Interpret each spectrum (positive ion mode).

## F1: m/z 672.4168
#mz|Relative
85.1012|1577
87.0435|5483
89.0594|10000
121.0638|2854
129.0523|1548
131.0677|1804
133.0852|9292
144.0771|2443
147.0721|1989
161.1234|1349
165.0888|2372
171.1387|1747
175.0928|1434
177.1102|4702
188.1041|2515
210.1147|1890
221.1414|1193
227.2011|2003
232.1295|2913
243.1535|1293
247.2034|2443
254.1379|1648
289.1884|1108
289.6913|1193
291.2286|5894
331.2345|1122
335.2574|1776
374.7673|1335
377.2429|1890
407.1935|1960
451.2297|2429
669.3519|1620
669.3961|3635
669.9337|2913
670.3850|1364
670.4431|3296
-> Fragments with one fitting formula: 133.0852 C6H13O3+, 89.0594 C4H9O2+, 87.0435 C4H7O2+, 85.1012 C6H13+. Commonly read as 133.0852 (polyethylene glycol unit), 89.0594 (polyethylene glycol unit), though other structures fit. Observed at 374 s.

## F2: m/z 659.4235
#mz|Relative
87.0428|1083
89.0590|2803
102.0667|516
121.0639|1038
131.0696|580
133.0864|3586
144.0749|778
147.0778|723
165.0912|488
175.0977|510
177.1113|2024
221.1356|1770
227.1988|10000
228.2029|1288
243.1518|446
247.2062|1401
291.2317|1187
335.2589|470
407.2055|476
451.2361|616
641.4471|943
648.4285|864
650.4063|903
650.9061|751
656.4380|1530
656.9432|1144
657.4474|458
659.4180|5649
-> Fragments with one fitting formula: 144.0749 C5H10N3O2+, 131.0696 C6H11O3+, 89.0590 C4H9O2+, 87.0428 C4H7O2+. Commonly read as 89.0590 (polyethylene glycol unit), though other structures fit. Observed at 374 s.

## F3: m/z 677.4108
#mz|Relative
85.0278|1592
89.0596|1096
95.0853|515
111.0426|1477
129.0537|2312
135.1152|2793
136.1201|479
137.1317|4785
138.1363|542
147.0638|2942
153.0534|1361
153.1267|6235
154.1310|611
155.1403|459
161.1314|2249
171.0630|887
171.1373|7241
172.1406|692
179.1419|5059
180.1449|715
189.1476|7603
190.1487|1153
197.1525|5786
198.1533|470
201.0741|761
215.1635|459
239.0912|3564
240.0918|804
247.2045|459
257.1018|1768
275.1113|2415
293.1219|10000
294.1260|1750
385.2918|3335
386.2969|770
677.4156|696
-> Ion C34H61O13+, likely [M+H]+ of C34H60O13; structure open. Observed at 375 s.
Peaks: 85.0278 C4H5O2+; 89.0596 C4H9O2+; 95.0853 C7H11+; 111.0426 C6H7O2+; 129.0537 C6H9O3+; 135.1152 C10H15+; 137.1317 C10H17+; 147.0638 C6H11O4+; 153.0534 C8H9O3+; 153.1267 C10H17O+; 161.1314 C12H17+; 171.0630 C8H11O4+; 171.1373 C10H19O2+; 179.1419 C12H19O+; 189.1476 C10H21O3+; 197.1525 C12H21O2+; 201.0741 C9H13O5+; 215.1635 C12H23O3+; 247.2045 C17H27O+; 275.1113 C12H19O7+; 293.1219 C12H21O8+; 385.2918 C22H41O5+
Ranked candidates for C34H60O13 [M+H]+: CCCCCCCC=CC(CC(=O)O)OC(=O)CC(CCCCCCC)OC1OC(C)C(O)C(O)C1OC1OC(C)C(O)C(O)C1O (in silico) 0.10; CCCCCC=CCCC(CC(=O)OC(CCCCCCC)CC(=O)O)OC1OC(C)C(O)C(O)C1OC1OC(C)C(O)C(O)C1O 0.03; something else 0.87

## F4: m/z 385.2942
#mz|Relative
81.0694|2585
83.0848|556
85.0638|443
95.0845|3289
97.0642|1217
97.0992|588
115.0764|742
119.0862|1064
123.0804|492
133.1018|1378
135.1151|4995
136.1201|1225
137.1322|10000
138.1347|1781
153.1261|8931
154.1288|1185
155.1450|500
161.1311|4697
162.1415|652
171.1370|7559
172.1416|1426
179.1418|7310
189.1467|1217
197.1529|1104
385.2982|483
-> Ion formula probably C22H41O5+. Observed at 376 s.
Peaks: 81.0694 C6H9+; 83.0848 C6H11+; 85.0638 C5H9O+; 95.0845 C7H11+; 97.0642 C6H9O+; 123.0804 C8H11O+; 135.1151 C10H15+; 137.1322 C10H17+; 153.1261 C10H17O+; 161.1311 C12H17+; 171.1370 C10H19O2+; 179.1418 C12H19O+; 189.1467 C10H21O3+; 197.1529 C12H21O2+

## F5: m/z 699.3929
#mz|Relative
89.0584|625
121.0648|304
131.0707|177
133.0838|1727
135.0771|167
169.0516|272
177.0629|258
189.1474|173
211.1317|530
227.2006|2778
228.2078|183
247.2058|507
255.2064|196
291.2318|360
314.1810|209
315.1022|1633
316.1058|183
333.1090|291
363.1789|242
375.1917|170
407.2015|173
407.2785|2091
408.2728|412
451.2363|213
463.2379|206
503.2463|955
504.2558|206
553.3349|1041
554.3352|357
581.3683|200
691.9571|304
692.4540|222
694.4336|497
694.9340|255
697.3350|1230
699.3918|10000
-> Ion formula probably C34H60NaO13+. Another ion of the same compound would help confirm this. Observed at 376 s.

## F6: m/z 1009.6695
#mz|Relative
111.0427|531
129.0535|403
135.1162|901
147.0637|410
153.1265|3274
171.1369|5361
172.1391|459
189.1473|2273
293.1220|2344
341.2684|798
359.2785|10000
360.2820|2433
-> Ion formula probably C52H97O18+. Observed at 378 s.
Peaks: 111.0427 C6H7O2+; 129.0535 C6H9O3+; 135.1162 C10H15+; 147.0637 C6H11O4+; 153.1265 C10H17O+; 171.1369 C10H19O2+; 189.1473 C10H21O3+; 293.1220 C12H21O8+; 359.2785 C20H39O5+
Ranked candidates for C26H48O9 [2M+H]+: Rha-C10-C10, CCCCCCCC(CC(=O)O)OC(=O)CC(CCCCCCC)OC1OC(C)C(O)C(O)C1O 0.30; something else 0.70

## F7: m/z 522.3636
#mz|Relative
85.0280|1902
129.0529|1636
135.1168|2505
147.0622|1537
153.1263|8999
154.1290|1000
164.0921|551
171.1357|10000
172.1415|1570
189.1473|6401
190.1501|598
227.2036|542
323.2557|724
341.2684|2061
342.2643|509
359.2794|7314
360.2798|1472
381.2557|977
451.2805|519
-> Ion formula probably C26H52NO9+. Another ion of the same compound would help confirm this. Observed at 380 s.
Peaks: 85.0280 C4H5O2+; 129.0529 C6H9O3+; 135.1168 C10H15+; 153.1263 C10H17O+; 189.1473 C10H21O3+; 341.2684 C23H35NO+•; 359.2794 C23H37NO2+•

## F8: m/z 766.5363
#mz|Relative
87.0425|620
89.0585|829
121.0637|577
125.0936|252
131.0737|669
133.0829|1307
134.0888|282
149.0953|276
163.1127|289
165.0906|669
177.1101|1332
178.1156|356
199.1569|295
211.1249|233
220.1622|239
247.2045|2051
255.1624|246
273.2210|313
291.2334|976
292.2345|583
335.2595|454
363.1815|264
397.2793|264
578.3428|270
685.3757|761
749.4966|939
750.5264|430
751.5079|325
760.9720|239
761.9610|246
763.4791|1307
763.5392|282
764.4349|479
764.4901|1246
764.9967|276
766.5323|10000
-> Fragments with one fitting formula: 165.0906 C10H13O2+, 149.0953 C10H13O+, 89.0585 C4H9O2+. Commonly read as 89.0585 (polyethylene glycol unit), though other structures fit. Observed at 381 s.

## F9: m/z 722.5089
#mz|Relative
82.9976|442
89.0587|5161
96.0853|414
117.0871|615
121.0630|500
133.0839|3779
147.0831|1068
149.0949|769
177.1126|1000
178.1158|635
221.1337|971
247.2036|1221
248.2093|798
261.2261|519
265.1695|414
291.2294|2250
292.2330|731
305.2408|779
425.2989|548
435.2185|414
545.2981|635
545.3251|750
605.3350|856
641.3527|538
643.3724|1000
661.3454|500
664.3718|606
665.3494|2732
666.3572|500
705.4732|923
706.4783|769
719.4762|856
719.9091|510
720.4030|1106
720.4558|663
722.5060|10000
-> Ion formula probably C41H73NO7P+. The call may need more than this one scan. Observed at 381 s.

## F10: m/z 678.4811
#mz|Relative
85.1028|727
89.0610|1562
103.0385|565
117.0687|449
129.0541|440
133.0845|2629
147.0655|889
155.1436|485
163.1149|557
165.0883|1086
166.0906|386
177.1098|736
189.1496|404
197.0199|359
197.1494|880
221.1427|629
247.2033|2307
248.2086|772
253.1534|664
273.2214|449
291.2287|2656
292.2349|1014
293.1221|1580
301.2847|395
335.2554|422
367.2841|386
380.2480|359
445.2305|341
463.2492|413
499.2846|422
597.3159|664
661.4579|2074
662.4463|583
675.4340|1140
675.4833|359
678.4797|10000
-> Fragments with one fitting formula: 129.0541 C6H9O3+, 117.0687 C9H9+, 103.0385 C4H7O3+. Observed at 382 s.

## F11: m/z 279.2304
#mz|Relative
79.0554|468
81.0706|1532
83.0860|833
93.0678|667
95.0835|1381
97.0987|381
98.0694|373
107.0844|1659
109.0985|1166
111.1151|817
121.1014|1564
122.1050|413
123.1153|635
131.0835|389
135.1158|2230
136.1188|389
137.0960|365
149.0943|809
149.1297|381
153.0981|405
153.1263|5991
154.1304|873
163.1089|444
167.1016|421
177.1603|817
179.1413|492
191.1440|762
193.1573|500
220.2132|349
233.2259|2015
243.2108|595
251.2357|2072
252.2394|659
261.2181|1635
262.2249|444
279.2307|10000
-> Composition C18H31O2+; not identified further. This scan alone may not settle the call. Observed at 383 s.
Peaks: 107.0844 C8H11+; 111.1151 C8H15+; 121.1014 C9H13+; 123.1153 C9H15+; 135.1158 C10H15+; 137.0960 C9H13O+; 149.0943 C10H13O+; 153.1263 C10H17O+; 179.1413 C12H19O+; 193.1573 C13H21O+; 233.2259 C17H29+; 251.2357 C17H31O+; 261.2181 C18H29O+; 279.2307 precursor

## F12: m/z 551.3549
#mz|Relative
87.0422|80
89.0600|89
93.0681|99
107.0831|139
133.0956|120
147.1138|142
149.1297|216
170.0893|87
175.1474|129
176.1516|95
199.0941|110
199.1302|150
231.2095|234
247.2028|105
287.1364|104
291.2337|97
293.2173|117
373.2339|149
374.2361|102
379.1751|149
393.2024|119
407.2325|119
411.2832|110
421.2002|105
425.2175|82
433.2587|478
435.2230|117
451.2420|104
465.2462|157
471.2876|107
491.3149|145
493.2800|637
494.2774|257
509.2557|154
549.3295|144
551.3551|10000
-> Ion formula probably C31H51O8+. This scan alone may not settle the call. Observed at 385 s.

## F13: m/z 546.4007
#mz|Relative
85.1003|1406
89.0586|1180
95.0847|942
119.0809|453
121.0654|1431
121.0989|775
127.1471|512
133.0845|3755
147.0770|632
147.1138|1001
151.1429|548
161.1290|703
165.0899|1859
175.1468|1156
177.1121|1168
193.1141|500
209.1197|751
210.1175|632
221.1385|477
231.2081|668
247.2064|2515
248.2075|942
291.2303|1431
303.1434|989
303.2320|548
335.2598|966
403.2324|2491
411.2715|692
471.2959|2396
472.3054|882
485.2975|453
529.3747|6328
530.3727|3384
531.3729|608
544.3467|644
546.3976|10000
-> Composition C29H56NO8+; not identified further. This scan alone may not settle the call. Observed at 385 s.

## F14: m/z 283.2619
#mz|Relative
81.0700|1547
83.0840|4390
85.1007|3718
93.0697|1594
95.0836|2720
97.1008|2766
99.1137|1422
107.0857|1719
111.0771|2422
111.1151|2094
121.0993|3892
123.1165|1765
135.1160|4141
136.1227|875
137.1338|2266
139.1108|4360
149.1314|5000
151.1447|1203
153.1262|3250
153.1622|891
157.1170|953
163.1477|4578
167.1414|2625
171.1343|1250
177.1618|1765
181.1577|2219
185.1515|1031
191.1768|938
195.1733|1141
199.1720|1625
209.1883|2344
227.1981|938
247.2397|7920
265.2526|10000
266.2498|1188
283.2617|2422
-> Composition C18H35O2+; not identified further. Observed at 386 s.
Peaks: 81.0700 C6H9+; 83.0840 C6H11+; 85.1007 C6H13+; 93.0697 C7H9+; 97.1008 C7H13+; 107.0857 C8H11+; 111.1151 C8H15+; 123.1165 C9H15+; 135.1160 C10H15+; 139.1108 C9H15O+; 149.1314 C11H17+; 153.1262 C10H17O+; 153.1622 C11H21+; 167.1414 C11H19O+; 181.1577 C12H21O+; 185.1515 C11H21O2+; 195.1733 C13H23O+; 209.1883 C14H25O+; 227.1981 C14H27O2+; 247.2397 C18H31+; 283.2617 precursor

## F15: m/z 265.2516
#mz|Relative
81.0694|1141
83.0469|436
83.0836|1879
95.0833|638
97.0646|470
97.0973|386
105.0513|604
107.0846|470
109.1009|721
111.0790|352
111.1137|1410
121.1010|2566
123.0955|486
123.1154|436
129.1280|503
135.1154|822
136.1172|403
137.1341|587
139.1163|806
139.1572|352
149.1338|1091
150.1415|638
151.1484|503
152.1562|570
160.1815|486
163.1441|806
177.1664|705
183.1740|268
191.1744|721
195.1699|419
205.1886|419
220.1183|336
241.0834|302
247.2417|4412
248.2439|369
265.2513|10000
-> Composition C18H33O+; not identified further. This scan alone may not settle the call. Observed at 386 s.

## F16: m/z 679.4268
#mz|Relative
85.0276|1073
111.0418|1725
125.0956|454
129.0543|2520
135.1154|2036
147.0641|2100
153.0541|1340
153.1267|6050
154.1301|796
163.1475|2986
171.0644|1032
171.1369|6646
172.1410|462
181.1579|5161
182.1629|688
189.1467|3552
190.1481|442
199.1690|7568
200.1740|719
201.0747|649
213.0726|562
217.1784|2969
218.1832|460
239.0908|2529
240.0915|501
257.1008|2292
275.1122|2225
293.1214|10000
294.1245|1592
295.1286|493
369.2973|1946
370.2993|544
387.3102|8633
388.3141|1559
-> [M+H]+ of C34H62O13; a weak lead is CCCCCCCCCC(CC(=O)OC(CCCCCCC)CC(=O)O)OC1OC(C)C(O)C(O)C1OC1OC(C)C(O)C(O)C1O or something close to it. Likely class: Fatty Acyls. Observed at 388 s.
Peaks: 85.0276 C4H5O2+; 125.0956 C8H13O+; 129.0543 C6H9O3+; 135.1154 C10H15+; 147.0641 C6H11O4+; 153.0541 C8H9O3+; 153.1267 C10H17O+; 163.1475 C12H19+; 171.0644 C8H11O4+; 171.1369 C10H19O2+; 181.1579 C12H21O+; 189.1467 C10H21O3+; 201.0747 C9H13O5+; 217.1784 C12H25O3+; 239.0908 C12H15O5+; 257.1008 C12H17O6+; 293.1214 C12H21O8+; 369.2973 C22H41O4+
Ranked candidates for C34H62O13 [M+H]+: CCCCCCCCCC(CC(=O)OC(CCCCCCC)CC(=O)O)OC1OC(C)C(O)C(O)C1OC1OC(C)C(O)C(O)C1O 0.18; CCCCCCCCCC(CC(=O)O)OC(=O)CC(CCCCCCC)OC1OC(C)C(O)C(O)C1OC1OC(C)C(O)C(O)C1O 0.14; something else 0.68

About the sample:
Organism: Homo sapiens
MS platform: maXis
Study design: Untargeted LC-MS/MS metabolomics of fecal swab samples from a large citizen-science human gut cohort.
Material: feces
Extract: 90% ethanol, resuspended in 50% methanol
Clinical group: healthy
Title: AmericanGut3K dataset
